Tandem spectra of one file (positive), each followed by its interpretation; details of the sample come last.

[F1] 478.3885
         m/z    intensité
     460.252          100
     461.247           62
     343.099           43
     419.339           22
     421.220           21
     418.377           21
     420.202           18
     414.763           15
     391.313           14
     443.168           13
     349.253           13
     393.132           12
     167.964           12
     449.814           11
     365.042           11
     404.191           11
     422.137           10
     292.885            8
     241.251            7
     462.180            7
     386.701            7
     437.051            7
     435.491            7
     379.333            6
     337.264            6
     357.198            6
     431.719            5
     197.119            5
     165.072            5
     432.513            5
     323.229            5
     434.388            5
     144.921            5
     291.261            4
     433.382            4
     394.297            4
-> Tentative composition C29H52NO4+. A better scan would help confirm this. Much of the strong signal is not assigned to this ion. It comes off at 1771 s.

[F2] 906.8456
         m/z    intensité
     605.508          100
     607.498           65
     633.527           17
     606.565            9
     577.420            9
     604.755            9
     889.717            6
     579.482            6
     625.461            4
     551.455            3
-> Tentative composition C57H112NO6+. A better scan would help confirm this. Much of the strong signal is not assigned to this ion. It comes off at 1772 s.

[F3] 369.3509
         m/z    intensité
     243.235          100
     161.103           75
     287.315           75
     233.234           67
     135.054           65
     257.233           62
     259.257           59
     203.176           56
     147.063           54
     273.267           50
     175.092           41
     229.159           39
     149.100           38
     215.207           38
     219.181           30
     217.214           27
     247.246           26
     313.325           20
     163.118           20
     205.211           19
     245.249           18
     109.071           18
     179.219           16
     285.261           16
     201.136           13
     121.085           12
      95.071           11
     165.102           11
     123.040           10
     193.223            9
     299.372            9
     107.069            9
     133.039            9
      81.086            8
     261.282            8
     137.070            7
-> Tentative composition C27H45+. A better scan would help confirm this. Much of the strong signal is not assigned to this ion. It comes off at 1770 s.

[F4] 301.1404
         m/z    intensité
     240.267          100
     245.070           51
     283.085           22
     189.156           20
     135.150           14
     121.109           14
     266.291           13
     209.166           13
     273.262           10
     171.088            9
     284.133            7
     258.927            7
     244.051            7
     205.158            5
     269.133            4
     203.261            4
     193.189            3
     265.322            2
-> Tentative composition C16H22NaO4+. A better scan would help confirm this. Much of the strong signal is not assigned to this ion. It comes off at 1763 s.

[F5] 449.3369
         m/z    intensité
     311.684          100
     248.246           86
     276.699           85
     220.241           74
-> Tentative composition C26H45N2O4+. A better scan would help confirm this. It comes off at 1765 s.

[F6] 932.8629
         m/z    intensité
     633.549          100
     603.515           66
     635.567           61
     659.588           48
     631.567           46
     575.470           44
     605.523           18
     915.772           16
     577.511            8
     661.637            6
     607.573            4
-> The ion is C59H114NO6+. A better scan would help confirm this. It comes off at 1758 s.

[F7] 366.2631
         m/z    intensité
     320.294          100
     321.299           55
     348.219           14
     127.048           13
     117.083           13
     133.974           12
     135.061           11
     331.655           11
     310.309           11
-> Tentative composition C21H36NO4+. A better scan would help confirm this. It comes off at 1766 s.

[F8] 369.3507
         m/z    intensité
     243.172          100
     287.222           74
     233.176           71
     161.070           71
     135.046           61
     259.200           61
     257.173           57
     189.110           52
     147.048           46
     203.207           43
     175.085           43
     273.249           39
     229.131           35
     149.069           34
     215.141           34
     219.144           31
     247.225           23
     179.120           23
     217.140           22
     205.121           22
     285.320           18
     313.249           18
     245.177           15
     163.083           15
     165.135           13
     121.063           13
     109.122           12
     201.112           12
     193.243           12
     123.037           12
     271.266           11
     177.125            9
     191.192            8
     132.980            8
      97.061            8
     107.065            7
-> The ion is C27H45+. A better scan would help confirm this. Much of the strong signal is not assigned to this ion. It comes off at 1761 s.

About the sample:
MS platform: LTQ Velos ETD
Method: LC-MS/MS lipidomics, positive mode
Run type: pooled QC
Study: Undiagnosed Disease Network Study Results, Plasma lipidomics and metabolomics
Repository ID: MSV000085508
